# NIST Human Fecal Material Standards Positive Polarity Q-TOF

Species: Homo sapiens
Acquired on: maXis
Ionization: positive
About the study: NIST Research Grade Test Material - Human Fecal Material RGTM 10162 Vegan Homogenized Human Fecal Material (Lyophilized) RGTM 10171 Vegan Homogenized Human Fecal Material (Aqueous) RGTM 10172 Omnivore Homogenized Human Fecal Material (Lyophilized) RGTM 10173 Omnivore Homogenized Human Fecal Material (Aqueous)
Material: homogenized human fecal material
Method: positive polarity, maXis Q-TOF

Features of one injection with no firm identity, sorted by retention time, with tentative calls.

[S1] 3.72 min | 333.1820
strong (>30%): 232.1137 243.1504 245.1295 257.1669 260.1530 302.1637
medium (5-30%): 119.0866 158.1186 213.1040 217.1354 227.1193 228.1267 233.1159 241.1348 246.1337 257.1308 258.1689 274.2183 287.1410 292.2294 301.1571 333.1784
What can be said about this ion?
Likely calcium adduct ion: CaC17H29N2O2+. Estimated probability 0.59.

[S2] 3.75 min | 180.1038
strong (>30%): 106.0656 [C7H8N+ (C3H6O2 lost)] 120.0817 [C8H10N+ (C2H4O2 lost)] 121.0888
medium (5-30%): 107.0759 122.0947 138.0919 [C8H12NO+ (C2H2O lost)] 162.0934 [C10H12NO+ (H2O lost)] 180.1031 [precursor]
weak (<5%): 91.0559 [C7H7+ (C3H7NO2 lost)] 134.0975 [C9H12N+ (CH2O2 lost)] 135.1051 148.0385 163.1023
What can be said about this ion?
Likely formula C10H13NO2 ([M+H]+, ion C10H14NO2+). Estimated probability 0.81.

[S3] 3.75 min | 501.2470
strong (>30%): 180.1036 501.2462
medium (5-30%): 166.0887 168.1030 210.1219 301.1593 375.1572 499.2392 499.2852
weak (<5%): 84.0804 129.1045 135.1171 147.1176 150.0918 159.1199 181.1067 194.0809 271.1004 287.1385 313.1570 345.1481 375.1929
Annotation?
By mass alone: 84.0804 C5H10N+. No formula scored well. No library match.

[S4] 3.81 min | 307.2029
strong (>30%): 122.0972 [C8H12N+ (C9H15NO3 lost)] 182.1193 [C10H16NO2+ (C7H11NO lost)]
medium (5-30%): 123.1011 126.0919 [C7H12NO+ (C10H15NO2 lost)] 164.1084 [C10H14NO+ (C7H13NO2 lost)] 180.1037 [C10H14NO2+ (C7H13NO lost)] 183.1225 247.1822 [C15H23N2O+ (C2H4O2 lost)]
weak (<5%): 83.0855 108.0813 136.1130 [C9H14N+ (C8H13NO3 lost)] 248.1858
What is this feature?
Ion formula probably C17H27N2O3+. Estimated probability 0.51.

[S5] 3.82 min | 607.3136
strong (>30%): 180.1036 [C10H14NO2+] 303.1722 [C17H23N2O3+]
medium (5-30%): 181.1066 304.1752 317.1517 [C17H21N2O4+]
weak (<5%): 124.0768 [C7H10NO+] 164.0721 182.0822 182.1187 301.1572 307.2034 315.1360 347.1624 482.2309
Annotation?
Likely formula C33H42N4O7 ([M+H]+, ion C33H43N4O7+). Likely class: Tetrapyrroles and derivatives. Estimated probability 0.89.

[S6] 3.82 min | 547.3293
strong (>30%): 297.1613 [C18H21N2O2+] 298.1688 422.2457 547.3290 [precursor]
medium (5-30%): 126.0928 [C7H12NO+] 180.1039 [C10H14NO2+] 236.1517 271.1444 272.1535 273.1574 299.1724 420.2294 [C25H30N3O3+ (C7H13NO lost)] 421.2351 423.2484 424.2545 545.3127
weak (<5%): 83.0847 166.0884 168.1043 225.1400 300.1762 329.1824
Annotation?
Ion formula probably C32H43N4O4+. A better scan would help confirm this. Estimated probability 0.72.

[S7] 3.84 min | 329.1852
strong (>30%): 329.1852 [precursor]
medium (5-30%): 148.0754
weak (<5%): 83.0885 93.0718 [C7H9+] 105.0713 [C8H9+] 107.0488 110.0714 119.0876 [C9H11+] 121.1017 [C9H13+] 125.0969 [C8H13O+] 126.0930 [C7H12NO+] 133.0659 [C9H9O+ (C8H17N2NaO2 lost)] 147.0812 [C10H11O+ (C7H15N2NaO2 lost)] 149.0609 [C9H9O2+ (C8H17N2NaO lost)] 204.1027 206.1211 [C12H16NO2+ (C5H10NNaO lost)] 228.1405 [C15H18NO+ (C2H8NNaO2 lost)] 232.1122 243.0917 251.0865 256.0884 257.1632 [C14H22N2NaO+ (C3H4O2 lost)]
Identity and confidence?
Ion formula probably C17H26N2NaO3+. A better scan would help confirm this. Estimated probability 0.73.

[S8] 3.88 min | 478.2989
strong (>30%): 380.3325 [C27H42N+ (H2O4S lost)] 381.3363
medium (5-30%): 382.3458 [C27H44N+ (O4S lost)] 398.3430 [C27H44NO+ (SO3 lost)] 399.3462 478.3000 [precursor]
weak (<5%): 180.1029 184.0751 [C12H10NO+] 383.3511 400.3571
What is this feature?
Ion formula probably C27H44NO4S+. Estimated probability 0.63.

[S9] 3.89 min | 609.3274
strong (>30%): 180.1034 [C10H14NO2+] 303.1721 [C17H23N2O3+]
medium (5-30%): 124.0766 [C7H10NO+] 181.1066 182.0829 [C9H12NO3+] 301.1570 [C17H21N2O3+] 304.1756 487.2804 [C27H39N2O6+ (C6H6N2O lost)]
weak (<5%): 164.0716 182.1170 287.1399 305.1830 307.2012 317.1503 347.1613 482.2292 484.2457
Annotation?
Likely formula C33H44N4O7 ([M+H]+, ion C33H45N4O7+). Likely class: Tetrapyrroles and derivatives. Estimated probability 0.86.
Possible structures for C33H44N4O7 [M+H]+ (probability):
  0.30 CCC1=C(C)C(Cc2[nH]c(Cc3[nH]c(CC4NC(=O)C(C)=C4CCO)c(C)c3CCC(=O)O)c(CCC(=O)O)c2C)NC1=O
  0.04 CC=C1C(=O)NC(Cc2[nH]c(Cc3[nH]c(=CC4NC(=O)C(C)C4CC)c(=CO)c3CCC(=O)O)c(CCC(=O)O)c2C)C1C
  0.04 CCC1C(=O)NC(Cc2[nH]c(Cc3[nH]c(C=C4NC(=O)C(C)C4CC)c(C)c3CCC(=O)O)c(CCC(=O)O)c2C)C1=CO
  0.62 not listed

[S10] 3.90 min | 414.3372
strong (>30%): 414.3376 [precursor]
weak (<5%): 95.0859 [C7H11+] 98.0990 107.0853 [C8H11+] 112.0762 [C6H10NO+] 119.0885 123.0543 126.0912 [C7H12NO+] 130.0841 147.1178 [C11H15+] 157.1019 [C12H13+] 159.1180 [C12H15+] 161.1352 [C12H17+] 168.1031 [C9H14NO2+] 180.1030 [C10H14NO2+] 228.1035 244.1384 293.2101 398.2378 398.3432 412.2441 412.3046
Annotation?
Ion formula probably C27H44NO2+. A better scan would help confirm this. Estimated probability 0.89.
Possible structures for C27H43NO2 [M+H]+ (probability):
  0.22 Rubijervine, CC1CCC2C(C)C3C(CC4C5CC=C6CC(O)CCC6(C)C5CC(O)C43C)N2C1
  0.04 CC(CN1CCCC(=O)C1)C1CCC2C3CC=C4CC(O)CCC4(C)C3CCC12C
  0.03 Leptinidine, CC1CC(O)C2C(C)C3C(CC4C5CC=C6CC(O)CCC6(C)C5CCC43C)N2C1
  0.03 CC(CN1CCC(=O)CC1)C1CCC2C3CC=C4CC(O)CCC4(C)C3CCC12C
  0.68 not listed

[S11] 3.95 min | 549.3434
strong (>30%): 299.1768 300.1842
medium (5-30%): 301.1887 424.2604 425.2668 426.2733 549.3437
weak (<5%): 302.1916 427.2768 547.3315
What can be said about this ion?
Ion formula probably C32H43N4O4+. The selected precursor is its M+2 isotope peak. Estimated probability 0.59.

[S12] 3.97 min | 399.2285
strong (>30%): 107.0495 [C7H7O+] 168.1031 [C9H14NO2+]
medium (5-30%): 108.0810 [C7H10N+] 126.0921 [C7H12NO+] 150.0927 [C9H12NO+] 169.1072 274.1462 [C16H20NO3+ (C7H11NO lost)] 275.1760 [C16H23N2O2+ (C7H8O2 lost)] 293.1866 [C16H25N2O3+ (C7H6O lost)]
weak (<5%): 83.0857 108.0511 154.1244 166.0875 180.1039 [C10H14NO2+] 200.1293 [C10H18NO3+ (C13H13NO lost)] 214.1273 233.1655 272.1311 275.1495 294.1893
What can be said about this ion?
Likely formula C23H30N2O4 ([M+H]+, ion C23H31N2O4+). Estimated probability 0.84.

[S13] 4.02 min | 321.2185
strong (>30%): 136.1133 [C9H14N+ (C9H15NO3 lost)] 196.1348 [C11H18NO2+ (C7H11NO lost)]
medium (5-30%): 83.0853 [C6H11+] 124.1145 [C8H14N+ (C10H15NO3 lost)] 126.0922 [C7H12NO+ (C11H17NO2 lost)] 133.1029 [C10H13+ (C8H16N2O3 lost)] 134.0979 [C9H12N+ (C9H17NO3 lost)] 137.1180 178.0351 178.1247 [C11H16NO+ (C7H13NO2 lost)] 180.1031 [C10H14NO2+ (C8H15NO lost)] 194.1200 [C11H16NO2+ (C7H13NO lost)] 197.1402 243.1142 261.2015
weak (<5%): 70.0668 108.0838 121.0995 156.0760 171.1171 [C13H15+ (C5H14N2O3 lost)] 206.0814 319.2461
Annotation?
Ion formula probably C18H29N2O3+. Estimated probability 0.66.

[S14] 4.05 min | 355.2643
strong (>30%): 93.0696 [C7H9+] 105.0712 [C8H9+] 107.0858 [C8H11+] 119.0865 [C9H11+] 121.1002 [C9H13+] 131.0863 [C10H11+] 133.1015 [C10H13+] 145.1024 [C11H13+] 157.1028 [C12H13+ (C12H22O2 lost)] 159.1174 [C12H15+ (C12H20O2 lost)] 180.1030 199.1514 [C15H19+ (C9H16O2 lost)] 213.1649 [C16H21+ (C8H14O2 lost)] 336.2545 353.2329 355.2653 [precursor]
medium (5-30%): 95.0856 [C7H11+] 135.1166 [C10H15+] 147.1185 [C11H15+] 161.1336 [C12H17+ (C12H18O2 lost)] 171.1180 [C13H15+ (C11H20O2 lost)] 179.0736
Identity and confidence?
The ion is C24H35O2+. Estimated probability 1.00.
Possible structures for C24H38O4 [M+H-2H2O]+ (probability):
  0.06 3alpha,12beta-Dihydroxy-5beta-chol-6-en-24-oic Acid, CC(CCC(=O)O)C1CCC2C3C=CC4CC(O)CCC4(C)C3CC(O)C12C
  0.05 CC(CCC(=O)O)C1CCC2C3CC(=O)C4CC(O)CCC4(C)C3CCC12C
  0.04 7alpha,12alpha-Dihydroxy-5beta-chol-2-en-24-oic Acid, CC(CCC(=O)O)C1CCC2C3C(O)CC4CC=CCC4(C)C3CC(O)C12C
  0.85 not listed

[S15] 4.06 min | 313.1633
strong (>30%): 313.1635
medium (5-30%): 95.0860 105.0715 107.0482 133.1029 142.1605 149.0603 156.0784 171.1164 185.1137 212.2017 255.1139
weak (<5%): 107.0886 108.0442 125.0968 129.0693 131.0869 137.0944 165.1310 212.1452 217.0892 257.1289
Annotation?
By mass alone: 142.1605 C9H20N+. No formula scored well. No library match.

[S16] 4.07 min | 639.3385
strong (>30%): 180.1034 [C10H14NO2+] 347.1617
medium (5-30%): 168.0664 [C8H10NO3+] 181.1062 305.1876 348.1646 355.2642 470.2649 [C26H36N3O5+ (C8H11NO3 lost)]
weak (<5%): 126.0921 303.1711 307.1666 329.1848 330.1881 345.1836 373.2758 471.2708
Identity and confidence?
Likely formula C34H46N4O8 ([M+H]+, ion C34H47N4O8+). Estimated probability 0.76.

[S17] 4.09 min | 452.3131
strong (>30%): 406.3074 [C23H40N3O3+ (CH2O2 lost)] 452.3122
medium (5-30%): 110.0710 [C5H8N3+] 111.0555 [C5H7N2O+] 157.0622 [C6H9N2O3+] 180.1029 [C10H14NO2+] 388.2958 391.2972 [C23H39N2O3+ (CH3NO2 lost)] 407.3077 408.3199 [C23H42N3O3+ (CO2 lost)] 449.3080 450.3070
weak (<5%): 95.0863 121.1018 147.1186 156.0781 [C6H10N3O2+] 379.2946 [C22H39N2O3+ (C2H3NO2 lost)] 392.2982 404.2965 409.3250 431.3356 434.2993
What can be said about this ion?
Likely formula C24H41N3O5 ([M+H]+, ion C24H42N3O5+). Estimated probability 0.75.
Possible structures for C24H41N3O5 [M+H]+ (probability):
  0.17 O=C(O)CCCCCCCCCCCCCCCCC(=O)NC(Cc1cnc[nH]1)C(=O)O (in silico)
  0.83 not listed

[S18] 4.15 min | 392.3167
strong (>30%): 161.1338 [C12H17+] 357.2800 [C24H37O2+ (H2O + NH3 lost)] 358.2827 374.3065 [C24H40NO2+ (H2O lost)]
medium (5-30%): 95.0855 [C7H11+] 107.0859 [C8H11+] 109.1015 [C8H13+] 119.0864 [C9H11+] 121.1023 [C9H13+] 133.1022 [C10H13+] 135.1174 [C10H15+] 147.1181 [C11H15+] 149.1335 [C11H17+] 163.1491 [C12H19+] 175.1495 [C13H19+] 195.1397 [C12H19O2+ (C12H23NO lost)] 201.1661 [C15H21+ (C9H21NO3 lost)] 215.1810 [C16H23+ (C8H19NO3 lost)] 221.1549 [C14H21O2+ (C10H21NO lost)] 247.1709 [C16H23O2+ (C8H19NO lost)] 261.1867 [C17H25O2+ (C7H17NO lost)] 275.2022 [C18H27O2+ (C6H15NO lost)]
What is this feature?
Tentatively CC(CCC(=O)O)C1CCC2C3C(O)CC4CC(N)CCC4(C)C3CCC12C or a related isomer (C24H41NO3, [M+H]+). Estimated probability 0.51.
Possible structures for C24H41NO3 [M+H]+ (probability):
  0.12 CC(CCC(=O)O)C1CCC2C3C(O)CC4CC(N)CCC4(C)C3CCC12C
  0.08 CC(CCC(=O)O)C1CCC2C3CCC4CC(N)CCC4(C)C3CC(O)C12C
  0.80 not listed

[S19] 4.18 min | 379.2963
strong (>30%): 147.0807 [C10H11O+] 151.0762 [C9H11O2+] 163.0767 [C10H11O2+] 175.0768 [C11H11O2+] 245.1911 [C17H25O+ (C5H14N2O2 lost)] 273.1867 344.2592 [C22H34NO2+ (H2O + NH3 lost)] 361.2856 [C22H37N2O2+ (H2O lost)]
medium (5-30%): 129.0709 [C10H9+] 135.0811 [C9H11O+] 157.1025 [C12H13+] 161.0972 [C11H13O+] 175.1135 [C12H15O+] 185.0975 [C13H13O+ (C9H26N2O2 lost)] 189.0928 [C12H13O2+ (C10H26N2O lost)] 199.1134 [C14H15O+ (C8H24N2O2 lost)] 203.1083 [C13H15O2+ (C9H24N2O lost)] 227.1810 255.1773 345.2628 362.2912 379.2978 [precursor]
Which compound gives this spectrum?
Ion formula probably C22H39N2O3+. Estimated probability 0.54.

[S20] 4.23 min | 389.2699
strong (>30%): 107.0866 [C8H11+] 133.1022 [C10H13+] 135.1186 [C10H15+] 147.1176 [C11H15+] 159.1176 [C12H15+] 247.1703 [C16H23O2+ (C8H14O2 lost)] 335.2379 [C24H31O+ (3 H2O lost)] 353.2480 [C24H33O2+ (2 H2O lost)] 355.2627 357.2796 374.3077
medium (5-30%): 109.1018 [C8H13+] 121.1015 [C9H13+] 145.1030 [C11H13+] 149.1342 [C11H17+] 157.1015 [C12H13+] 161.1346 [C12H17+] 185.1339 [C14H17+] 193.1235 [C12H17O2+ (C12H20O2 lost)] 211.1506 [C16H19+ (C8H18O4 lost)] 215.1811 [C16H23+ (C8H14O4 lost)] 245.1558 [C16H21O2+ (C8H16O2 lost)]
Identity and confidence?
The ion is C24H37O4+. Estimated probability 1.00.
Possible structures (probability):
  0.15 7-Ketodeoxycholic acid, CC(CCC(=O)O)C1CCC2C3C(=O)CC4CC(O)CCC4(C)C3CC(O)C12C as [M+H-H2O]+
  0.06 3beta-Hydroxy-19-oxochol-5-en-24-oic Acid, CC(CCC(=O)O)C1CCC2C3CC=C4CC(O)CCC4(C=O)C3CCC12C as [M+H]+
  0.05 3,12-Diketocholanic acid, CC(CCC(=O)O)C1CCC2C3CCC4CC(=O)CCC4(C)C3CC(=O)C12C as [M+H]+
  0.04 CC(CCC(=O)O)C1CCC2C3CCC4CC(O)CC(=O)C4(C)C3CC(O)C12C as [M+H-H2O]+
  0.70 not listed

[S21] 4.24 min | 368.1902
strong (>30%): 132.0123 [C4H6NO2S+] 308.1695 [C17H26NO2S+ (C2H4O2 lost)]
medium (5-30%): 81.0709 [C6H9+] 86.0061 [C3H4NS+] 91.0547 [C7H7+] 93.0697 [C7H9+] 105.0706 [C8H9+] 107.0861 [C8H11+] 117.0709 [C9H9+] 119.0859 [C9H11+] 131.0171 [C5H7O2S+] 131.0849 [C10H11+] 145.1009 [C11H13+] 161.1336 [C12H17+] 180.0995 192.0375 204.1772 262.1618 309.1720 322.1867 [C18H28NO2S+ (CH2O2 lost)] 352.2501 368.1909 [precursor]
Annotation?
Likely formula C19H29NO4S ([M+H]+, ion C19H30NO4S+). Estimated probability 0.88.

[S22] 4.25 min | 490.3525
strong (>30%): 271.2073 [C19H27O+] 273.2234 [C19H29O+] 412.3219 [C27H42NO2+ (C2H6O3 lost)] 428.3164 [C27H42NO3+ (C2H6O2 lost)] 429.3201 430.3316 [C27H44NO3+ (C2H4O2 lost)] 431.3374 488.3363 490.3513 [precursor]
medium (5-30%): 147.1185 [C11H15+] 161.0976 [C11H13O+] 161.1335 [C12H17+] 165.0923 [C10H13O2+] 180.1035 [C10H14NO2+] 255.2125 [C19H27+] 272.2101 381.2787 [C26H37O2+ (C3H11NO3 lost)] 383.2950 [C26H39O2+ (C3H9NO3 lost)] 410.3077 [C27H40NO2+ (C2H8O3 lost)] 413.3233 470.3275 472.3433 [C29H46NO4+ (H2O lost)]
Annotation?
Likely formula C29H47NO5 ([M+H]+, ion C29H48NO5+). Estimated probability 0.88.
Possible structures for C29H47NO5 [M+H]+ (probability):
  0.10 CC(=O)OC1CC(CO)CNC12OC1CC3C4CCC5CC(O)CCC5(C)C4CCC3(C)C1C2C (in silico)
  0.03 CC(=O)OC1CCC2(C)C(CCC3C2CCC2(C)C3CC3OC4(NCC(CO)CC4O)C(C)C32)C1 (in silico)
  0.87 not listed
